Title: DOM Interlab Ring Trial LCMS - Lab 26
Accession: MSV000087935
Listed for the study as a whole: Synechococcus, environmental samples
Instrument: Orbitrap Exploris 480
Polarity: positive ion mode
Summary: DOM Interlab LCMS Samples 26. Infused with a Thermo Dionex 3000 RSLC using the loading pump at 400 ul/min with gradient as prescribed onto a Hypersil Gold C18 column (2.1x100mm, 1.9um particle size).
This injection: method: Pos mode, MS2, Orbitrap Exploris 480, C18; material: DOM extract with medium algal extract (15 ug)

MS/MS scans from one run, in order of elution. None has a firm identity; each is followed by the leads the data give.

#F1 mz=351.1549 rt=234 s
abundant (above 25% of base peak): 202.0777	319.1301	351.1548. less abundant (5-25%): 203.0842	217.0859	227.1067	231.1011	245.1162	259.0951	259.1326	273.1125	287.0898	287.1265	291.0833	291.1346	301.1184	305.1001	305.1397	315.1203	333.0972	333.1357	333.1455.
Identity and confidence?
The ion is C17H23N2O6+.
Peak formulas, by exact mass: m/z 351.1548 precursor | m/z 301.1184 C16H17N2O4+ | m/z 291.1346 C15H19N2O4+ | m/z 273.1125 C16H17O4+ | m/z 259.1326 C16H19O3+ | m/z 231.1011 C14H15O3+ | m/z 227.1067 C15H15O2+ | m/z 217.0859 C13H13O3+

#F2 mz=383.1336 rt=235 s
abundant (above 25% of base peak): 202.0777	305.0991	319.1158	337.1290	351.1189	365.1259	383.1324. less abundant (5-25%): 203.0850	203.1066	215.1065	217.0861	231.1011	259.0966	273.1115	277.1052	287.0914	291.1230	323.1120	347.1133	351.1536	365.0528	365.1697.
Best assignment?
Losses from the precursor: 2 H2O to 347.1133, CH2O2 to 337.1290, C2H4O2 to 323.1120.

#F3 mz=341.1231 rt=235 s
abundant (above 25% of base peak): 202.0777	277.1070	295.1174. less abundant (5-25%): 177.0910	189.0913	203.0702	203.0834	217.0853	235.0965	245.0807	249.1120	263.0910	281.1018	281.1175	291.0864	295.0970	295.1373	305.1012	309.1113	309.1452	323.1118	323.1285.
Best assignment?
Ion C16H21O8+, likely [M+H]+ of C16H20O8; structure open.
Peak formulas, by exact mass: m/z 323.1118 C16H19O7+ | m/z 305.1012 C16H17O6+ | m/z 295.1174 C15H19O6+ | m/z 291.0864 C15H15O6+ | m/z 281.1018 C14H17O6+ | m/z 277.1070 C15H17O5+ | m/z 263.0910 C14H15O5+ | m/z 249.1120 C14H17O4+ | m/z 245.0807 C14H13O4+ | m/z 235.0965 C13H15O4+ | m/z 217.0853 C13H13O3+ | m/z 189.0913 C12H13O2+ | m/z 177.0910 C11H13O2+

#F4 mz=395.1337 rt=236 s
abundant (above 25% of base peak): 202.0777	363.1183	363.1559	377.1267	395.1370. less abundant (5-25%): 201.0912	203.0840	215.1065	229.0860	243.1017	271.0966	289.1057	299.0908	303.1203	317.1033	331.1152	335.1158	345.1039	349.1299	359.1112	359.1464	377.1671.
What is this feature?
No annotation.

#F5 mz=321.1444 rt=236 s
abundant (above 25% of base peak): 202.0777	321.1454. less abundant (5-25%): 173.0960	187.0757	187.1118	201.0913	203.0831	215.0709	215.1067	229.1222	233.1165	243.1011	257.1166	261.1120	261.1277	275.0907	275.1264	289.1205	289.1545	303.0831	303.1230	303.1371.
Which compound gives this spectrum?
The ion is C16H21N2O5+. Another ion of the same compound would help confirm this.
Peak formulas, by exact mass: m/z 321.1454 precursor | m/z 275.0907 C15H15O5+ | m/z 261.1120 C15H17O4+ | m/z 243.1011 C15H15O3+ | m/z 233.1165 C14H17O3+ | m/z 229.1222 C15H17O2+ | m/z 215.1067 C14H15O2+ | m/z 215.0709 C13H11O3+ | m/z 201.0913 C13H13O2+ | m/z 187.1118 C13H15O+ | m/z 187.0757 C12H11O2+ | m/z 173.0960 C12H13O+

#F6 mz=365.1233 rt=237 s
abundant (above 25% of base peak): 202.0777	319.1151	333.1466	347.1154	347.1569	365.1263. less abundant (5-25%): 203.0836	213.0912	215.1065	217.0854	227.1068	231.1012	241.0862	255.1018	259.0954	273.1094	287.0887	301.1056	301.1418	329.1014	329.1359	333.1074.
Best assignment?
Losses from the precursor: 2 H2O to 329.1014.

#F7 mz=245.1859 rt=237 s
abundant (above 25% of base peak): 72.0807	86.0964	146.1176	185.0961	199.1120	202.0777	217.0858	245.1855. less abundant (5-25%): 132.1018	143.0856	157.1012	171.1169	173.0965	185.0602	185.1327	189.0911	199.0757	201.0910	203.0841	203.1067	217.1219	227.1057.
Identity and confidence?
The ion is C12H25N2O3+. A better scan would help confirm this.

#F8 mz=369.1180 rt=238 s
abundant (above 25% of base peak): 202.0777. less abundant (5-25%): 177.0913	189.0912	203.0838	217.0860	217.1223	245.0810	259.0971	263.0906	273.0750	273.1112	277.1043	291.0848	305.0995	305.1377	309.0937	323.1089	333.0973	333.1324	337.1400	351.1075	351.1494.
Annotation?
Tentative formulas, best first: C17H21O9+, score 0.93. The first would be C17H20O9 as [M+H]+. Assuming C17H21O9+: fragment formulas: 351.1075 C17H19O8+, 333.0973 C17H17O7+, 273.1112 C16H17O4+, 273.0750 C15H13O5+, 263.0906 C14H15O5+, 259.0971 C15H15O4+, 245.0810 C14H13O4+, 217.1223 C14H17O2+, 217.0860 C13H13O3+, 189.0912 C12H13O2+, 177.0913 C11H13O2+. Losses from the precursor: H2O to 351.1075, 2 H2O to 333.0973.

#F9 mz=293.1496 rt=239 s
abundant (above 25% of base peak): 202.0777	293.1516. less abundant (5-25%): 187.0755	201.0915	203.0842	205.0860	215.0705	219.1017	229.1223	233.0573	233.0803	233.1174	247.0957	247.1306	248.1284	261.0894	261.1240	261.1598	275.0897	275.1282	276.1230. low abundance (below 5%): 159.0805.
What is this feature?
Losses from the precursor: NH3 to 276.1230, CH4O to 261.1240, CH3NO to 248.1284.

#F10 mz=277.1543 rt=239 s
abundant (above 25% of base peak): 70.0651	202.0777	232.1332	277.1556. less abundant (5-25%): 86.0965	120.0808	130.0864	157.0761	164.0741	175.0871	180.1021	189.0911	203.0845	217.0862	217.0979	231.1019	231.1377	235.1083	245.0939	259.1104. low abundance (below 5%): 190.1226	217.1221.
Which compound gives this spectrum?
Ion C15H21N2O3+, likely [M+H]+ of C15H20N2O3; structure open. A better scan would help confirm this.
Peak formulas, by exact mass: m/z 277.1556 precursor | m/z 235.1083 C12H15N2O3+ | m/z 232.1332 C14H18NO2+ | m/z 231.1019 C14H15O3+ | m/z 217.1221 C14H17O2+ | m/z 217.0979 C12H13N2O2+ | m/z 217.0862 C13H13O3+ | m/z 190.1226 C12H16NO+ | m/z 189.0911 C12H13O2+ | m/z 180.1021 C10H14NO2+ | m/z 175.0871 C10H11N2O+ | m/z 157.0761 C10H9N2+ | m/z 130.0864 C6H12NO2+ | m/z 120.0808 C8H10N+ | m/z 86.0965 C5H12N+ | m/z 70.0651 C4H8N+

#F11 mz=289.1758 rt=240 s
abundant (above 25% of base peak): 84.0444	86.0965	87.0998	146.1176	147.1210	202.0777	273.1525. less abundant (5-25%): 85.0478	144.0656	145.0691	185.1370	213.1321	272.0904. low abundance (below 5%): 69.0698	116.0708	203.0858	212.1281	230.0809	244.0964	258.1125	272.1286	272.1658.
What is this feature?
Ion C13H25N2O5+, likely [M+H]+ of C13H24N2O5; structure open. Some main peaks are unassigned, so the spectrum may be mixed.

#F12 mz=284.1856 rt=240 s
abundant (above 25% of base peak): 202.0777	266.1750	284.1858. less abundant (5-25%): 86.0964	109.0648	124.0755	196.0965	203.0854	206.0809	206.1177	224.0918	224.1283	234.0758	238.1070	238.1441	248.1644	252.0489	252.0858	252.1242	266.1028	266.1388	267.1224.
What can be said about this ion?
The ion is C15H26NO4+.

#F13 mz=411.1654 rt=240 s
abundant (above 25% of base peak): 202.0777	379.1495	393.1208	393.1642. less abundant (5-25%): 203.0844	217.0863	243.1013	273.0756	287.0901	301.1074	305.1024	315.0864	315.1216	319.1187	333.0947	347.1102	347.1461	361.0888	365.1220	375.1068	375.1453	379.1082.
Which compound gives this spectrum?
Losses from the precursor: 2 H2O to 375.1453.

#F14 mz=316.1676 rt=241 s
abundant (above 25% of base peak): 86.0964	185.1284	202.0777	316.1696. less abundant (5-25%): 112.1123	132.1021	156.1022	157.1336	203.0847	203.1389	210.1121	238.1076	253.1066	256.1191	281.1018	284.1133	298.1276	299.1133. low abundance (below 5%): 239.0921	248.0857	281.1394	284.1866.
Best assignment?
Fragments with one fitting formula: 157.1336 C8H17N2O+, 156.1022 C8H14NO2+, 132.1021 C6H14NO2+, 112.1123 C7H14N+, 86.0964 C5H12N+.

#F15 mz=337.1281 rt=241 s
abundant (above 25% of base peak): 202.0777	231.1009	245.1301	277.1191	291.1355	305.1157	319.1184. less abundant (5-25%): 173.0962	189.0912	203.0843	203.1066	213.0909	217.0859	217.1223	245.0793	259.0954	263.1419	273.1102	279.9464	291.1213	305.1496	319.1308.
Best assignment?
Losses from the precursor: H2O to 319.1184.

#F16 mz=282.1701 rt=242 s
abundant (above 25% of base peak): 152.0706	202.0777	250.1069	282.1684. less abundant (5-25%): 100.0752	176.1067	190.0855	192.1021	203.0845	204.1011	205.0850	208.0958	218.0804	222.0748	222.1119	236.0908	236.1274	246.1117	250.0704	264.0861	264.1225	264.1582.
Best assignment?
Best ion formula, uncertain: C15H24NO4+.

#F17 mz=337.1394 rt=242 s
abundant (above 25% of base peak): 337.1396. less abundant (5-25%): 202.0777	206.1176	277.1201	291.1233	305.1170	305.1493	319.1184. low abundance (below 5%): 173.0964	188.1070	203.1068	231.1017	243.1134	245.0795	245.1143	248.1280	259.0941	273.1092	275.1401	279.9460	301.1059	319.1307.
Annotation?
Best ion formula, uncertain: C16H21N2O6+. This spectrum alone may not be enough to confirm it.

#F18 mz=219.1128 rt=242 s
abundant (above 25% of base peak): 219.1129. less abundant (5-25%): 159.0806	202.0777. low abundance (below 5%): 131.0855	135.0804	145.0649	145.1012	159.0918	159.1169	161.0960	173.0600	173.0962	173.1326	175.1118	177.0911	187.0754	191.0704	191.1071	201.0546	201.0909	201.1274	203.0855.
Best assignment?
Best ion formula, uncertain: C12H15N2O2+.

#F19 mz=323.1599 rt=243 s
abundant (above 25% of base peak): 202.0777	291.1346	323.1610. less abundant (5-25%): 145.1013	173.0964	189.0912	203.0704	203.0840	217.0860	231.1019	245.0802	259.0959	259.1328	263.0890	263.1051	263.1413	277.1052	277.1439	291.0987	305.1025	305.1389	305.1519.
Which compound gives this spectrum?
The ion is C16H23N2O5+. A better scan would help confirm this.
Peak formulas, by exact mass: m/z 323.1610 precursor | m/z 291.1346 C15H19N2O4+ | m/z 259.0959 C15H15O4+ | m/z 245.0802 C14H13O4+ | m/z 231.1019 C14H15O3+ | m/z 217.0860 C13H13O3+ | m/z 189.0912 C12H13O2+ | m/z 173.0964 C12H13O+ | m/z 145.1013 C11H13+

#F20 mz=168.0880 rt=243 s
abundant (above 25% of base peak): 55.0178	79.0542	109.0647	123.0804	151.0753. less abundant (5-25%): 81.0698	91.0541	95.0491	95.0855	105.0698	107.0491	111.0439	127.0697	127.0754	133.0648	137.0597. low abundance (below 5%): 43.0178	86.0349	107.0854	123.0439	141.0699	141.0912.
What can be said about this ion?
The ion is C6H10N5O+. A better scan would help confirm this.

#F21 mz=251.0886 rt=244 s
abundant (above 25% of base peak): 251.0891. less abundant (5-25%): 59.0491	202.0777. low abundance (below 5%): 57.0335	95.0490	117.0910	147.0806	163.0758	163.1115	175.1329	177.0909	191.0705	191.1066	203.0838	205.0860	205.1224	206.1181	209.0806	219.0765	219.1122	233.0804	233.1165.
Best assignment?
Best ion formula, uncertain: C11H16NaO5+. Another ion of the same compound would help confirm this.
Peak formulas, by exact mass: m/z 251.0891 precursor | m/z 209.0806 C11H13O4+ | m/z 191.0705 C11H11O3+ | m/z 177.0909 C11H13O2+ | m/z 163.0758 C10H11O2+ | m/z 147.0806 C10H11O+ | m/z 117.0910 C6H13O2+ | m/z 95.0490 C6H7O+ | m/z 59.0491 C3H7O+ | m/z 57.0335 C3H5O+

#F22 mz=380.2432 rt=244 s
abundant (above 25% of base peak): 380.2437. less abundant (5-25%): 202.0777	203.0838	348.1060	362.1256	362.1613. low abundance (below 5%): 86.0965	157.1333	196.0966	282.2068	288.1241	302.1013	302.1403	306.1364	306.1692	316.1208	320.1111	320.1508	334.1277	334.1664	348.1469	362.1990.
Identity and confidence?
Best ion formula, uncertain: C21H34NO5+.
